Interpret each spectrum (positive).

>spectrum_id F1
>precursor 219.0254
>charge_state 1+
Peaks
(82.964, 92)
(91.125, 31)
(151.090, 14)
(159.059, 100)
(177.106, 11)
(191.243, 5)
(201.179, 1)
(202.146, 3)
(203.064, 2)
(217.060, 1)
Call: Likely inorganic or metal-containing ion. A better scan would help confirm this. Confidence 0.76. Eluted at 1.8 min.

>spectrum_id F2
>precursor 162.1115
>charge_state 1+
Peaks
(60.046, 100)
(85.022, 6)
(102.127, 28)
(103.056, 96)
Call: Tentative composition C7H16NO3+. A better scan would help confirm this. Confidence 0.87. Eluted at 1.9 min.
Peak assignments: 60.046 C2H6NO+

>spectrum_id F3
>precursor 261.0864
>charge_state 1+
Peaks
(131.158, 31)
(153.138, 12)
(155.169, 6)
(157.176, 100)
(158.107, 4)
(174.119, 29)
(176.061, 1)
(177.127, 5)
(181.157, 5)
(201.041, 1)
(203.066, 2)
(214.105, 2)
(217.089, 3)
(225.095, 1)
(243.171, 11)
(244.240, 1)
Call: Ion formula C8H18N2NaO4S+; adduct and structure open. A better scan would help confirm this. Some main peaks are unassigned, so the spectrum may be mixed. Eluted at 1.8 min.

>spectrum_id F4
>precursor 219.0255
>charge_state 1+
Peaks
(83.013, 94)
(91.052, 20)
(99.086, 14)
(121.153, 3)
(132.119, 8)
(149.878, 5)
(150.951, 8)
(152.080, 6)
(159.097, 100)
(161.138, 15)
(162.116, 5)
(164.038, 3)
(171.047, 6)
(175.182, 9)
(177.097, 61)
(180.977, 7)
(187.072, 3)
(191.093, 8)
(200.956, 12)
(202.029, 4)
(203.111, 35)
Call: Likely inorganic or metal-containing ion. A better scan would help confirm this. Confidence 0.77. Eluted at 1.9 min.

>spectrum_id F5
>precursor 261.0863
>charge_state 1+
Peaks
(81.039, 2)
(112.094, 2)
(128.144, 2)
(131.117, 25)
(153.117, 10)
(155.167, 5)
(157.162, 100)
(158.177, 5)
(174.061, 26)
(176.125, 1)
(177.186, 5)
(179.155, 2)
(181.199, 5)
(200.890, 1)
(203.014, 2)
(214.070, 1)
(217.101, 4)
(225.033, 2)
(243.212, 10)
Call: Ion formula C8H18N2NaO4S+; adduct and structure open. A better scan would help confirm this. Some main peaks are unassigned, so the spectrum may be mixed. Eluted at 1.8 min.

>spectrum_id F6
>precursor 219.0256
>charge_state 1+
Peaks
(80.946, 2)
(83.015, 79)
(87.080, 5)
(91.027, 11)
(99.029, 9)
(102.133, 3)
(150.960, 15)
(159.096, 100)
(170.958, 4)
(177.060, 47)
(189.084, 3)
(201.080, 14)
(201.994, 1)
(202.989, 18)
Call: Likely inorganic or metal-containing ion. A better scan would help confirm this. Confidence 0.78. Eluted at 1.9 min.

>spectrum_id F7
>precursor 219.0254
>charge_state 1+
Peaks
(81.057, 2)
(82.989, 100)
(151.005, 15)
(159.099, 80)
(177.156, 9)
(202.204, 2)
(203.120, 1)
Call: Likely inorganic or metal-containing ion. A better scan would help confirm this. Confidence 0.78. Eluted at 1.8 min.

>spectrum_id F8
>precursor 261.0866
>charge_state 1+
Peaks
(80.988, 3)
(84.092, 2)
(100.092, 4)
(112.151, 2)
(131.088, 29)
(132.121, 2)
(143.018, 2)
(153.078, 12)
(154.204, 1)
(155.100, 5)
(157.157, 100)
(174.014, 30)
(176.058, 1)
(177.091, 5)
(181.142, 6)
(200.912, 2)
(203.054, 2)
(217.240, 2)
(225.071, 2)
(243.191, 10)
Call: Ion formula C8H18N2NaO4S+; adduct and structure open. A better scan would help confirm this. Some main peaks are unassigned, so the spectrum may be mixed. Eluted at 1.9 min.

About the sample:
Sample origin: Homo sapiens
MS platform: LTQ Orbitrap Velos (Thermo Scientific)
Material: maternal plasma
Data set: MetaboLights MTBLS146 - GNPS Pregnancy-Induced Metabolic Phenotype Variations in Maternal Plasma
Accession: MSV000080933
